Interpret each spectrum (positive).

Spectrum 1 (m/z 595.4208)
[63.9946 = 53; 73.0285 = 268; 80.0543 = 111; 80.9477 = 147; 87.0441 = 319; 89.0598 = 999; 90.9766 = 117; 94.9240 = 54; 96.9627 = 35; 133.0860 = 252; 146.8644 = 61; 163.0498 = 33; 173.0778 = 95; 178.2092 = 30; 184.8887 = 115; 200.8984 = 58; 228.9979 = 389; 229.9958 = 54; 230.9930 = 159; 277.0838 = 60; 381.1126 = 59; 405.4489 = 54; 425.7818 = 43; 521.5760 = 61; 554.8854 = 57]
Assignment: Low-mass fragments fit 133.0860 C6H13O3+, 89.0598 C4H9O2+, 87.0441 C4H7O2+, 73.0285 C3H5O2+. Often a marker: 133.0860 (polyethylene glycol unit), 89.0598 (polyethylene glycol unit); isomers are possible. Collision energy 50.

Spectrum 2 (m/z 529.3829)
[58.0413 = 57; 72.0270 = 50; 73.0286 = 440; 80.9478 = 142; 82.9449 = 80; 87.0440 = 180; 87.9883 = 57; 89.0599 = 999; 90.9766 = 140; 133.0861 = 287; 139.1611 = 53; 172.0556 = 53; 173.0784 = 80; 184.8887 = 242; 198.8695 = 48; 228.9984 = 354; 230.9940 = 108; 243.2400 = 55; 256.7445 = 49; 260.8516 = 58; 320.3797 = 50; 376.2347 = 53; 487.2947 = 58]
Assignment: Low-mass fragments fit 133.0861 C6H13O3+, 89.0599 C4H9O2+, 87.0440 C4H7O2+, 73.0286 C3H5O2+. Often a marker: 133.0861 (polyethylene glycol unit), 89.0599 (polyethylene glycol unit); isomers are possible. Collision energy 60.

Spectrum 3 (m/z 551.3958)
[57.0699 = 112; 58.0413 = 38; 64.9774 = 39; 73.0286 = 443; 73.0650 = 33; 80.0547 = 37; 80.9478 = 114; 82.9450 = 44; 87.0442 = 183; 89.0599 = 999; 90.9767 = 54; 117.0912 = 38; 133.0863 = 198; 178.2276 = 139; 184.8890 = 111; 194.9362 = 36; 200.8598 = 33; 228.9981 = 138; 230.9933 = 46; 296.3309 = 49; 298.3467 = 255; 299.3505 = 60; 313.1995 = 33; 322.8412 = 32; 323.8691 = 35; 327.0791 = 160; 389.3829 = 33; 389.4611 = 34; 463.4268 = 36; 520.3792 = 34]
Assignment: Low-mass fragments fit 133.0863 C6H13O3+, 89.0599 C4H9O2+, 87.0442 C4H7O2+, 73.0286 C3H5O2+, 57.0699 C4H9+. Often a marker: 133.0863 (polyethylene glycol unit), 89.0599 (polyethylene glycol unit); isomers are possible. Collision energy 60.

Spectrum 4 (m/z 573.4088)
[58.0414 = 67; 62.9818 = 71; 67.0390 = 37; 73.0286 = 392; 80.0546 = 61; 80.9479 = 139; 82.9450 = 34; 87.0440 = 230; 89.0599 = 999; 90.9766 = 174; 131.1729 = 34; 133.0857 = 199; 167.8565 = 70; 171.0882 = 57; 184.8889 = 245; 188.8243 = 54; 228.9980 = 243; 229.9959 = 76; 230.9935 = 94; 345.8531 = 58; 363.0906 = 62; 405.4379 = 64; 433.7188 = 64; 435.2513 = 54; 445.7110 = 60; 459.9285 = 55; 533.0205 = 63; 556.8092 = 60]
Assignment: Low-mass fragments fit 171.0882 C6H11N4O2+, 133.0857 C6H13O3+, 89.0599 C4H9O2+, 87.0440 C4H7O2+, 73.0286 C3H5O2+. Often a marker: 133.0857 (polyethylene glycol unit), 89.0599 (polyethylene glycol unit); isomers are possible. Collision energy 60.

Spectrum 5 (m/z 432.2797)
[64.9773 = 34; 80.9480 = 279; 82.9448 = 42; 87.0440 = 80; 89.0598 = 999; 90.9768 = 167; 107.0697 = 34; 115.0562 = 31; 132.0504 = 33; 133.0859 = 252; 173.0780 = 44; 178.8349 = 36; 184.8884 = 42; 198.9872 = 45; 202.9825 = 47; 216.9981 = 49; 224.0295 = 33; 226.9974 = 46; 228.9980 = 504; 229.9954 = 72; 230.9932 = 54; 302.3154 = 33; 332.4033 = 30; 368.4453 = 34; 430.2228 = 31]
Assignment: [M+NH4]+ of C18H38O10, probably Nonaethylene glycol, OCCOCCOCCOCCOCCOCCOCCOCCOCCO. Likely class: Organooxygen compounds. (p = 0.74). Collision energy 50.
Ranked candidates for C18H38O10 [M+NH4]+: Nonaethylene glycol, OCCOCCOCCOCCOCCOCCOCCOCCOCCO 0.74 | not listed 0.26
Peaks: m/z 87.0440 C4H7O2+ | m/z 89.0598 C4H9O2+ (*CCOCCO) | m/z 133.0859 C6H13O3+ (*CCOCCOCCO)

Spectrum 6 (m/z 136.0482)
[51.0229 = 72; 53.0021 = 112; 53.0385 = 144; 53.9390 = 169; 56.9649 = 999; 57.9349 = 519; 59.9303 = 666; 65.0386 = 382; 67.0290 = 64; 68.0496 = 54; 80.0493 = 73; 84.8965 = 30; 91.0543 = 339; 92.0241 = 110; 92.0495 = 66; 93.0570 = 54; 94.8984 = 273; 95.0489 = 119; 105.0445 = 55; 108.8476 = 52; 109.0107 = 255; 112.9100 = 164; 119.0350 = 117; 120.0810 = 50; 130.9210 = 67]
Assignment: Low-mass fragments fit 92.0241 C4H2N3+, 68.0496 C4H6N+, 67.0290 C3H3N2+. Collision energy 80.

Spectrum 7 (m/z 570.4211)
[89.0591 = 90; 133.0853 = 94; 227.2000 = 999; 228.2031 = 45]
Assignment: Likely CCCCCCCCCCCC(=O)OCCOCCOCCOCCOCCOCCOCCOCCO or a close isomer (C28H56O10, [M+NH4]+). Likely class: Fatty Acyls. (p = 0.76). Collision energy 25.
Ranked candidates for C28H56O10 [M+NH4]+: CCCCCCCCCCCC(=O)OCCOCCOCCOCCOCCOCCOCCOCCO 0.76 | not listed 0.24
Peaks: m/z 89.0591 C4H9O2+ | m/z 133.0853 C6H13O3+ | m/z 227.2000 C14H27O2+

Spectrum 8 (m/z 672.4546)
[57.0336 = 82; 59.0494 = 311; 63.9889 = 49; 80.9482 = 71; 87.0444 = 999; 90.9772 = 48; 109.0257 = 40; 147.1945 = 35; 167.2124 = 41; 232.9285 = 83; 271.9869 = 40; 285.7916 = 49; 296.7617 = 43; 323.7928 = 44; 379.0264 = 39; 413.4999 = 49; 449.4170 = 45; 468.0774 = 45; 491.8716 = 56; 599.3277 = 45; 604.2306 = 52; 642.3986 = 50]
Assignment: Low-mass fragments fit 87.0444 C4H7O2+, 59.0494 C3H7O+, 57.0336 C3H5O+. Collision energy 40.

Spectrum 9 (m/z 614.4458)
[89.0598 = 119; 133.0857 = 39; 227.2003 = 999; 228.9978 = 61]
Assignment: Likely CCCCCCCCCCCC(=O)OCCOCCOCCOCCOCCOCCOCCOCCOCCO or a close isomer (C30H60O11, [M+NH4]+). Likely class: Fatty Acyls. (p = 0.71). Collision energy 40.
Ranked candidates for C30H60O11 [M+NH4]+: CCCCCCCCCCCC(=O)OCCOCCOCCOCCOCCOCCOCCOCCOCCO 0.71 | not listed 0.29
Peaks: m/z 89.0598 C4H9O2+ | m/z 227.2003 C14H27O2+

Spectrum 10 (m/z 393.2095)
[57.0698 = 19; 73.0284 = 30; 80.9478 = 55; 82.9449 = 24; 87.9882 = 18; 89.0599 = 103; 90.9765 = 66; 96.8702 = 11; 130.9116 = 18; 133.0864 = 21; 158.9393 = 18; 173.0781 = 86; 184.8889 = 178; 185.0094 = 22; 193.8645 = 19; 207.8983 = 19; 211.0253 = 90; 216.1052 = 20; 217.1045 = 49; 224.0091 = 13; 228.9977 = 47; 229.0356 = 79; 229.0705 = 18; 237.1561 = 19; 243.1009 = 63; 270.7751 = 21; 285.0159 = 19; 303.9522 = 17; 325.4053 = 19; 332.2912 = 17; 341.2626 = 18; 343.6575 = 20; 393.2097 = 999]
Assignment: The ion is C16H34NaO9+. This scan alone may not settle the call. Collision energy 40.

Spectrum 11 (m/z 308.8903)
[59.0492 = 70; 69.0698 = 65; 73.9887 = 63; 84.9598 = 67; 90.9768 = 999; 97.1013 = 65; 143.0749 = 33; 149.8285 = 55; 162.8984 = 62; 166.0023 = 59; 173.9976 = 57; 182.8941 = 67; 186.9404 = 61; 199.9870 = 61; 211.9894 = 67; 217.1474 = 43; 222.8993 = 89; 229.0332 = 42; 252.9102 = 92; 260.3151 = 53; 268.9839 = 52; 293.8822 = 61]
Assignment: Likely inorganic or metal-containing ion. This scan alone may not settle the call. (p = 0.78). Collision energy 40.

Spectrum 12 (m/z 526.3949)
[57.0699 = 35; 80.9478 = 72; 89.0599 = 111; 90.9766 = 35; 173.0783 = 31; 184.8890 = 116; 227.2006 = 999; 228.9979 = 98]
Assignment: [M+NH4]+ of C26H52O9; a weak lead is CCCCCCCCCCCC(=O)OCCOCCOCCOCCOCCOCCOCCO or something close to it. (p = 0.66). Collision energy 50.
Ranked candidates for C26H52O9 [M+NH4]+: CCCCCCCCCCCC(=O)OCCOCCOCCOCCOCCOCCOCCO 0.66 | not listed 0.34
Peaks: m/z 89.0599 C4H9O2+ | m/z 227.2006 C14H27O2+

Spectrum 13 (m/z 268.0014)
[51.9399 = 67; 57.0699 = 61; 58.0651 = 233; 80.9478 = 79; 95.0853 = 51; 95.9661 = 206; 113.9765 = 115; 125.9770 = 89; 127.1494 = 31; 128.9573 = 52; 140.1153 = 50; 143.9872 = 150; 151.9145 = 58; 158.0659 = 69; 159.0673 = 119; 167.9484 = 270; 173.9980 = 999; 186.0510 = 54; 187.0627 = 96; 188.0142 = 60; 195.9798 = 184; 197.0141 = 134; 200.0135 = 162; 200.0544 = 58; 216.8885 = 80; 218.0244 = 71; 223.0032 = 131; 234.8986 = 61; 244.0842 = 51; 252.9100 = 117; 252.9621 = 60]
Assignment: Reads as iron adduct ion (FeC8H13O5Na+). (p = 0.68). Collision energy 40.

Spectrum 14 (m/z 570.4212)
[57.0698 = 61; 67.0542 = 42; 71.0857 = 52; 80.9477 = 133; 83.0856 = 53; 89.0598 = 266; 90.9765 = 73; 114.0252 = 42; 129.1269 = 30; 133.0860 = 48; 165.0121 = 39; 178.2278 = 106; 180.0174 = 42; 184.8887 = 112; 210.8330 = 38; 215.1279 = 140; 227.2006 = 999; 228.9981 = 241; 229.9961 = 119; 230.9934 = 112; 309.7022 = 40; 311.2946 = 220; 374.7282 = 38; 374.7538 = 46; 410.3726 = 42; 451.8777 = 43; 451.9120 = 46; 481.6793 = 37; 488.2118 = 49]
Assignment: Best ion formula, uncertain: C28H60NO10+. (p = 0.54). Collision energy 50.
Ranked candidates for C28H56O10 [M+NH4]+: CCCCCCCCCCCC(=O)OCCOCCOCCOCCOCCOCCOCCOCCO 0.38 | not listed 0.62
Peaks: m/z 57.0698 C4H9+ | m/z 67.0542 C5H7+ | m/z 71.0857 C5H11+ | m/z 83.0856 C6H11+ | m/z 89.0598 C4H9O2+ | m/z 133.0860 C6H13O3+ | m/z 215.1279 C11H19O4+ | m/z 227.2006 C14H27O2+ | m/z 311.2946 C20H39O2+

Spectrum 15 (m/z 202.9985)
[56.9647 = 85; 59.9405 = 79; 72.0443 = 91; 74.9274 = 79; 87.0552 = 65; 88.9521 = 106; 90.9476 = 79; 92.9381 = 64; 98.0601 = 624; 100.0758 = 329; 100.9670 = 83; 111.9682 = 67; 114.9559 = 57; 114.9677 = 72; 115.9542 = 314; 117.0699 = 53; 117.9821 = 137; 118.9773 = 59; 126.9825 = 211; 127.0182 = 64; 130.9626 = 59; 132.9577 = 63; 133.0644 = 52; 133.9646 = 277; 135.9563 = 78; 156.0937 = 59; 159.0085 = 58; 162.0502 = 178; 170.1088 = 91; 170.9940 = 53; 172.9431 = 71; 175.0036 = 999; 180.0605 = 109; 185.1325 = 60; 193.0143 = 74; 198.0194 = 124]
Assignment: Precursor loses CO to 175.0036. Collision energy 40.

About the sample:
Source given for the study: Homo sapiens
Project: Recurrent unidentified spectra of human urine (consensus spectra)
